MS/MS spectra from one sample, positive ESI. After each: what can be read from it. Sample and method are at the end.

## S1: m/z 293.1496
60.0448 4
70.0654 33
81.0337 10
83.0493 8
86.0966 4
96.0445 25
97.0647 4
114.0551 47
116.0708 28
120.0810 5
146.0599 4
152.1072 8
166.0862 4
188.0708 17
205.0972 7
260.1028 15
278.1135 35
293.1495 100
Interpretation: Likely formula C15H20N2O4 ([M+H]+, ion C15H21N2O4+). A better scan would help confirm this. (p = 0.89). Observed at 1.9 min.
Peak formulas, by exact mass: 60.0448 C2H6NO+ | 70.0654 C4H8N+ | 81.0337 C5H5O+ | 83.0493 C5H7O+ | 86.0966 C5H12N+ | 96.0445 C5H6NO+ | 97.0647 C6H9O+ | 114.0551 C5H8NO2+ | 116.0708 C5H10NO2+ | 120.0810 C8H10N+ | 146.0599 C9H8NO+ | 152.1072 C9H14NO+ | 166.0862 C9H12NO2+ | 188.0708 C11H10NO2+ | 205.0972 C11H13N2O2+ (loss of C4H8O2) | 293.1495 precursor

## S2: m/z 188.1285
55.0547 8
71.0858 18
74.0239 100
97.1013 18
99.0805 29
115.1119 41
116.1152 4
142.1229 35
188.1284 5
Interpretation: [M+H]+ of C9H17NO3, probably 2-amino-4-oxononanoic acid, CCCCCC(=O)CC(N)C(=O)O. Likely class: Carboxylic acids and derivatives. (p = 0.70). Observed at 1.9 min.
Candidates for C9H17NO3 [M+H]+, with the chance of each: 0.70 2-amino-4-oxononanoic acid, CCCCCC(=O)CC(N)C(=O)O | 0.30 other
Peak formulas, by exact mass: 55.0547 C4H7+ | 71.0858 C5H11+ from *CCCCC | 74.0239 C2H4NO2+ | 97.1013 C7H13+ (loss of C2H5NO3) | 99.0805 C6H11O+ from *C(=O)CCCCC | 115.1119 C7H15O+ from *CC(=O)CCCCC | 142.1229 C8H16NO+ (loss of CH2O2) | 188.1284 precursor

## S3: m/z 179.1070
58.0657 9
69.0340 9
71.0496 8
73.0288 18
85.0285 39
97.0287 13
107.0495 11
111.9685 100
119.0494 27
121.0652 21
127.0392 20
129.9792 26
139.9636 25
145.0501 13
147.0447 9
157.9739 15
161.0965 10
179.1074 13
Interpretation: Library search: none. No confident formula. Neutral losses: H2O to 161.0965. Low-mass fragments fit 121.0652 C8H9O+, 107.0495 C7H7O+, 97.0287 C5H5O2+, 85.0285 C4H5O2+, 73.0288 C3H5O2+, 71.0496 C4H7O+, 69.0340 C4H5O+, 58.0657 C3H8N+. Observed at 1.9 min.

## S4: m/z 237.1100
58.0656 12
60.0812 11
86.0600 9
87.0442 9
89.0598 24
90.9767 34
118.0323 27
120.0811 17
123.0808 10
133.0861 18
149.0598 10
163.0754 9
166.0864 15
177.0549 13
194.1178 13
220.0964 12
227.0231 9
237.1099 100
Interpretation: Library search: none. No confident formula. Low-mass fragments fit 133.0861 C6H13O3+, 123.0808 C8H11O+, 120.0811 C8H10N+, 89.0598 C4H9O2+, 87.0442 C4H7O2+, 86.0600 C4H8NO+, 60.0812 C3H10N+, 58.0656 C3H8N+. Observed at 1.9 min.

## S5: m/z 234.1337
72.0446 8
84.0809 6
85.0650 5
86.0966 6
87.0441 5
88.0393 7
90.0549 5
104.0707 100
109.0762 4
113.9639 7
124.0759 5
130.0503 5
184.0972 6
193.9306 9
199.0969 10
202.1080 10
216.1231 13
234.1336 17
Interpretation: Tentatively Methyl pantothenate, COC(=O)CCNC(=O)C(O)C(C)(C)CO (C10H19NO5, [M+H]+). (p = 0.61). Observed at 2.0 min.
Candidates for C10H19NO5 [M+H]+, with the chance of each: 0.61 Methyl pantothenate, COC(=O)CCNC(=O)C(O)C(C)(C)CO | 0.39 other
Peak formulas, by exact mass: 72.0446 C3H6NO+ | 84.0809 C5H10N+ | 85.0650 C5H9O+ | 86.0966 C5H12N+ | 87.0441 C4H7O2+ | 88.0393 C3H6NO2+ | 90.0549 C3H8NO2+ | 104.0707 C4H10NO2+ | 124.0759 C7H10NO+ | 130.0503 C5H8NO3+ | 184.0972 C9H14NO3+ (loss of CH6O2) | 199.0969 C10H15O4+ (loss of H2O + NH3) | 202.1080 C9H16NO4+ (loss of CH4O) | 216.1231 C10H18NO4+ (loss of H2O) | 234.1336 precursor

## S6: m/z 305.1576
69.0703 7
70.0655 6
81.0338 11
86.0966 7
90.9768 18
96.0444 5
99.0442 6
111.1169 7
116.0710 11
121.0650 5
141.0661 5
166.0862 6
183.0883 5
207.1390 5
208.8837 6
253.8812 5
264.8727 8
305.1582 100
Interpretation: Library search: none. No confident formula. Low-mass fragments fit 141.0661 C6H9N2O2+, 121.0650 C8H9O+, 116.0710 C5H10NO2+, 111.1169 C8H15+, 86.0966 C5H12N+, 81.0338 C5H5O+, 70.0655 C4H8N+, 69.0703 C5H9+. Observed at 2.0 min.

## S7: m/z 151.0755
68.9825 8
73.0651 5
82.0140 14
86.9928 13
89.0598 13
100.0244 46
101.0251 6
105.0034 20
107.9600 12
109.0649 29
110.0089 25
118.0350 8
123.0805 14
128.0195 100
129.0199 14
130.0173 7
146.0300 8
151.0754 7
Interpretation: Likely formula C9H10O2 ([M+H]+, ion C9H11O2+). Some main peaks are unassigned, so the spectrum may be mixed. Observed at 2.0 min.

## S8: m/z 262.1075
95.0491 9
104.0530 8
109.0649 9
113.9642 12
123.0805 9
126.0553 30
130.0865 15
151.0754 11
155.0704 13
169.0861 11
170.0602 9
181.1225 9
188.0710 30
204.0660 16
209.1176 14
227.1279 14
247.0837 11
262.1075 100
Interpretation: Ion formula probably C14H16NO4+. (p = 0.61). Observed at 2.0 min.
Peak formulas, by exact mass: 95.0491 C6H7O+ | 109.0649 C7H9O+ | 123.0805 C8H11O+ | 126.0553 C6H8NO2+ | 130.0865 C6H12NO2+ | 151.0754 C9H11O2+ | 155.0704 C8H11O3+ | 169.0861 C9H13O3+ (loss of C5H3NO) | 170.0602 C11H8NO+ (loss of C3H8O3) | 188.0710 C11H10NO2+ (loss of C3H6O2) | 204.0660 C11H10NO3+ (loss of C3H6O) | 247.0837 C13H13NO4+• | 262.1075 precursor

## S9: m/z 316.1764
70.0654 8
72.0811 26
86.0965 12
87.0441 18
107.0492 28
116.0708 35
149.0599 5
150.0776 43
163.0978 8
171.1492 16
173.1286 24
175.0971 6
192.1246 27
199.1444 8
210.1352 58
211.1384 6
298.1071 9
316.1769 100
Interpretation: The ion is C15H26NO6+. A better scan would help confirm this. Observed at 2.0 min.

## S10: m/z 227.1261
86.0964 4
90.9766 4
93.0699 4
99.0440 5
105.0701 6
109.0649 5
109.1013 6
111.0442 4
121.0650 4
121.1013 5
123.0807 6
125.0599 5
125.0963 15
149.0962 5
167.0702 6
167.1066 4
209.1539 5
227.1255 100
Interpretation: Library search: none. No confident formula. Low-mass fragments fit 125.0963 C8H13O+, 125.0599 C7H9O2+, 123.0807 C8H11O+, 121.1013 C9H13+, 121.0650 C8H9O+, 111.0442 C6H7O2+, 109.1013 C8H13+, 105.0701 C8H9+, 93.0699 C7H9+, 86.0964 C5H12N+. Observed at 2.0 min.

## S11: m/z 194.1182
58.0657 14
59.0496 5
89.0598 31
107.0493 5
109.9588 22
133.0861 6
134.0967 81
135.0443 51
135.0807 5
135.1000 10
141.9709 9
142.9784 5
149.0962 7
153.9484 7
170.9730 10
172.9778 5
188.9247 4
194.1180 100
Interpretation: Likely formula C11H15NO2 ([M+H]+, ion C11H16NO2+). (p = 0.82). Observed at 2.0 min.
Peak formulas, by exact mass: 58.0657 C3H8N+ | 59.0496 C3H7O+ | 107.0493 C7H7O+ (loss of C4H9NO) | 134.0967 C9H12N+ (loss of C2H4O2) | 135.0443 C8H7O2+ (loss of C3H9N) | 135.0807 C9H11O+ (loss of C2H5NO) | 149.0962 C10H13O+ (loss of CH3NO) | 194.1180 precursor

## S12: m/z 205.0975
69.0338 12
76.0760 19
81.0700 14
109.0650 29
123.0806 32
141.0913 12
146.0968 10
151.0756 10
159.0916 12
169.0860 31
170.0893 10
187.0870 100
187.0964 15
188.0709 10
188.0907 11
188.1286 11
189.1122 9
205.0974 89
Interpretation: Likely formula C11H12N2O2 ([M+H]+, ion C11H13N2O2+). (p = 0.84). Observed at 2.0 min.
Candidates for C11H12N2O2 [M+H]+, with the chance of each: 0.08 Pegamine, O=c1nc(CCCO)[nH]c2ccccc12 | 0.04 4-(1H-benzimidazol-2-yl)butanoic acid, O=C(O)CCCc1nc2ccccc2[nH]1 | 0.04 4-(1H-pyrrolo[3,2-c]pyridin-4-yl)butanoic acid, O=C(O)CCCc1nccc2[nH]ccc12 | 0.84 other
Peak formulas, by exact mass: 69.0338 C4H5O+ | 81.0700 C6H9+ | 109.0650 C7H9O+ (loss of C4H4N2O) | 123.0806 C8H11O+ (loss of C3H2N2O) | 146.0968 C10H12N+ (loss of CHNO2) | 151.0756 C9H11O2+ (loss of C2H2N2) | 159.0916 C10H11N2+ (loss of CH2O2) | 187.0870 C11H11N2O+ (loss of H2O) | 188.0709 C11H10NO2+ (loss of NH3) | 205.0974 precursor

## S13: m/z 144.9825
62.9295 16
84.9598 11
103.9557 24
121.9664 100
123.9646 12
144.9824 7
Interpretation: Reads as inorganic or metal-containing ion. (p = 0.80). Observed at 2.0 min.

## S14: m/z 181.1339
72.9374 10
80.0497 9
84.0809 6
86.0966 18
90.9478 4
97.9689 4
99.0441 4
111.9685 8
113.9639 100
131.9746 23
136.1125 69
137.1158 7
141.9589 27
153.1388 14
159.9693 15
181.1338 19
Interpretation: Likely formula C10H16N2O ([M+H]+, ion C10H17N2O+). Some main peaks are unassigned, so the spectrum may be mixed. Observed at 2.0 min.

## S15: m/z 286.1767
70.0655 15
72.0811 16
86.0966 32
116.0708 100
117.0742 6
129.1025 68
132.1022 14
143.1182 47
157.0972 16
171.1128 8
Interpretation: Tentatively Gly-Ile-Pro, CCC(C)C(NC(=O)CN)C(=O)N1CCCC1C(=O)O or a related isomer (C13H23N3O4, [M+H]+). Likely class: Carboxylic acids and derivatives. (p = 0.50). Observed at 2.0 min.
Candidates for C13H23N3O4 [M+H]+, with the chance of each: 0.50 Gly-Ile-Pro, CCC(C)C(NC(=O)CN)C(=O)N1CCCC1C(=O)O | 0.07 Gly-Leu-Pro, CC(C)CC(NC(=O)CN)C(=O)N1CCCC1C(=O)O | 0.43 other
Peak formulas, by exact mass: 70.0655 C4H8N+ | 72.0811 C4H10N+ | 86.0966 C5H12N+ | 116.0708 C5H10NO2+ | 129.1025 C6H13N2O+ | 132.1022 C6H14NO2+ | 143.1182 C7H15N2O+ | 157.0972 C7H13N2O2+ | 171.1128 C8H15N2O2+

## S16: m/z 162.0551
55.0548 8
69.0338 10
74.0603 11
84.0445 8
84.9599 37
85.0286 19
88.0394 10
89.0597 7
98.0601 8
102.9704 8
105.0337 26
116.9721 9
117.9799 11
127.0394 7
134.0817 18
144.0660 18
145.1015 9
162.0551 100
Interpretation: Ion formula probably C9H8NO2+. Observed at 2.1 min.

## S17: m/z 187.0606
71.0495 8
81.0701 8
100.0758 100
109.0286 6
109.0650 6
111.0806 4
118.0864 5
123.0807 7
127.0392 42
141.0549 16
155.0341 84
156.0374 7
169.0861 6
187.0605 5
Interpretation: Likely formula C8H10O5 ([M+H]+, ion C8H11O5+). (p = 0.76). Observed at 2.1 min.
Candidates for C8H10O5 [M+H]+, with the chance of each: 0.33 methyl 2-(3-methoxy-5-oxo-2H-furan-2-yl)acetate, COC(=O)CC1OC(=O)C=C1OC | 0.04 methyl 2-(4-hydroxy-3-methyl-5-oxo-2H-furan-2-yl)acetate, COC(=O)CC1OC(=O)C(O)=C1C | 0.03 methyl 3-(2,5-dioxooxolan-3-yl)propanoate, COC(=O)CCC1CC(=O)OC1=O | 0.60 other
Peak formulas, by exact mass: 71.0495 C4H7O+ | 81.0701 C6H9+ | 109.0286 C6H5O2+ (loss of C2H6O3) | 109.0650 C7H9O+ (loss of CH2O4) | 127.0392 C6H7O3+ (loss of C2H4O2) | 141.0549 C7H9O3+ (loss of CH2O2) | 155.0341 C7H7O4+ (loss of CH4O) | 187.0605 precursor

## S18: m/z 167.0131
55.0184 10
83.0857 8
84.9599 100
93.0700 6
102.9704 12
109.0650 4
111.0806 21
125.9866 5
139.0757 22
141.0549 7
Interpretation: Reads as inorganic or metal-containing ion. A better scan would help confirm this. (p = 0.78). Observed at 2.1 min.

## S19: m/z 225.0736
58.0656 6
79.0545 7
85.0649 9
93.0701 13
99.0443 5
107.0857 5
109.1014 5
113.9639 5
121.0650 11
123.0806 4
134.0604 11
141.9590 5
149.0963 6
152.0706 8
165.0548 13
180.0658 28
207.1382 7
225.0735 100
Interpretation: Likely formula C9H14O5 ([M+Na]+, ion C9H14NaO5+). Observed at 2.1 min.

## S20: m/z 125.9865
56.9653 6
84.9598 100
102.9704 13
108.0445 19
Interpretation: Reads as calcium adduct ion (CaC3H4NO2+). (p = 0.65). Observed at 2.1 min.

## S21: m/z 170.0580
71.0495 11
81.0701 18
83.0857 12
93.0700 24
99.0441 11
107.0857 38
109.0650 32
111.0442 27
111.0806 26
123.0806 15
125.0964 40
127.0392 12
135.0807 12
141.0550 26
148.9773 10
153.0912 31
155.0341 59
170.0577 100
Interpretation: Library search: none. No confident formula. Low-mass fragments fit 141.0550 C7H9O3+, 127.0392 C6H7O3+, 111.0442 C6H7O2+, 109.0650 C7H9O+, 93.0700 C7H9+, 71.0495 C4H7O+. Observed at 2.1 min.

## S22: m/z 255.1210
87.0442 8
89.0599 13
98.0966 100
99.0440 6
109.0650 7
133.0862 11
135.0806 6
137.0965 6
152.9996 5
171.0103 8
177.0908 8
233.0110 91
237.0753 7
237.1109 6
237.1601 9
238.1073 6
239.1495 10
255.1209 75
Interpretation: Ion formula probably C11H20NaO5+. This spectrum alone may not be enough to confirm it. Some main peaks are unassigned, so the spectrum may be mixed. Observed at 2.1 min.

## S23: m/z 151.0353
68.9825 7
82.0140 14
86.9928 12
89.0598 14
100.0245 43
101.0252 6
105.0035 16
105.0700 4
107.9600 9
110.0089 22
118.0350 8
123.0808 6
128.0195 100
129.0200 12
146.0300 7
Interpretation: Reads as magnesium adduct ion (MgC5H7N2O2+). (p = 0.79). Observed at 2.1 min.

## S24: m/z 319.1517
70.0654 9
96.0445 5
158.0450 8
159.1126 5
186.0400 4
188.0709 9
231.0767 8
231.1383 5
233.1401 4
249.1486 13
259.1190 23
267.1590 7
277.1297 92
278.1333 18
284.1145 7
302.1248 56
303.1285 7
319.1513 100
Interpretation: Ion formula probably C14H19N6O3+. A better scan would help confirm this. (p = 0.75). Observed at 2.1 min.
Peak formulas, by exact mass: 70.0654 C4H8N+ | 96.0445 C5H6NO+ | 159.1126 C7H15N2O2+ | 188.0709 C11H10NO2+ | 231.0767 C12H11N2O3+ (loss of C2H8N4) | 233.1401 C12H17N4O+ (loss of C2H2N2O2) | 249.1486 C13H19N3O2+• | 259.1190 C13H15N4O2+ (loss of CH4N2O) | 277.1297 C13H17N4O3+ (loss of CH2N2) | 284.1145 C14H14N5O2+ (loss of H2O + NH3) | 302.1248 C14H16N5O3+ (loss of NH3) | 319.1513 precursor

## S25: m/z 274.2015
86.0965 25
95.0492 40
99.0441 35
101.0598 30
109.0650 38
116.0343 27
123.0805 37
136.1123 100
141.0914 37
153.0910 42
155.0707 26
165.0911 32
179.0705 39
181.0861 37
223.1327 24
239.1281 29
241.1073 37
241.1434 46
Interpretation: Ion formula probably C14H28NO4+. (p = 0.83). Observed at 2.1 min.
Peak formulas, by exact mass: 86.0965 C5H12N+ | 95.0492 C6H7O+ | 99.0441 C5H7O2+ | 101.0598 C5H9O2+ | 109.0650 C7H9O+ | 116.0343 C4H6NO3+ | 123.0805 C8H11O+ | 136.1123 C9H14N+ | 141.0914 C8H13O2+

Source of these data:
Source: Homo sapiens
Acquired on: Q Exactive
Study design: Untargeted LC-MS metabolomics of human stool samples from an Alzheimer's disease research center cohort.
Material: stool
Project: U19 Stanford ADRC Samples
Tags: metabolomics, stool samples
Accession: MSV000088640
